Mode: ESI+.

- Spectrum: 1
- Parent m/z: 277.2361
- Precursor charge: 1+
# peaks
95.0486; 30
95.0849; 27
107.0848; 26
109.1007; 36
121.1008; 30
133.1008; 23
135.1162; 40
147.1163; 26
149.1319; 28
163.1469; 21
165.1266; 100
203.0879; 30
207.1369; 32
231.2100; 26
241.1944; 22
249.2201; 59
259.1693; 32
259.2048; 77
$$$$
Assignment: Ion formula probably C15H33O4+. The call may need more than this one scan. Retention 542 s.

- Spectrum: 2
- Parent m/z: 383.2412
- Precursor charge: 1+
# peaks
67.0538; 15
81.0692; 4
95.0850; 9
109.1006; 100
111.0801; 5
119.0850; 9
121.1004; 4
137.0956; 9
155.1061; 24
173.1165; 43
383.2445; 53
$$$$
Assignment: Tentative formulas, best first: C21H35O6+, score 0.90. Under C21H35O6+: fragment formulas: 173.1165 C9H17O3+, 155.1061 C9H15O2+, 137.0956 C9H13O+, 121.1004 C9H13+, 119.0850 C9H11+, 111.0801 C7H11O+, 109.1006 C8H13+, 95.0850 C7H11+, 81.0692 C6H9+, 67.0538 C5H7+. Retention 537 s.

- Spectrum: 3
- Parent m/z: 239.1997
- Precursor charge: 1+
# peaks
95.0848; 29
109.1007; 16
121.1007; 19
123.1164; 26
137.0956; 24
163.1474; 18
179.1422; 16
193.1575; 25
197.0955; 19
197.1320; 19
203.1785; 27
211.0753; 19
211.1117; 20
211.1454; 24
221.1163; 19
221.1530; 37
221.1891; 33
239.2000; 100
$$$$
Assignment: Likely formula C15H26O2 ([M+H]+, ion C15H27O2+). Confidence 0.82. Retention 539 s.
Peaks:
- 239.2000: precursor
- 221.1891: C15H25O+
- 203.1785: C15H23+
- 193.1575: C13H21O+
- 179.1422: C12H19O+
- 163.1474: C12H19+
- 137.0956: C9H13O+
- 123.1164: C9H15+
- 121.1007: C9H13+
- 109.1007: C8H13+
- 95.0848: C7H11+

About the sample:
Source given for the study: environmental samples
Acquired on: LTQ Orbitrap Elite
Material: sea spray aerosol on filter
Dataset: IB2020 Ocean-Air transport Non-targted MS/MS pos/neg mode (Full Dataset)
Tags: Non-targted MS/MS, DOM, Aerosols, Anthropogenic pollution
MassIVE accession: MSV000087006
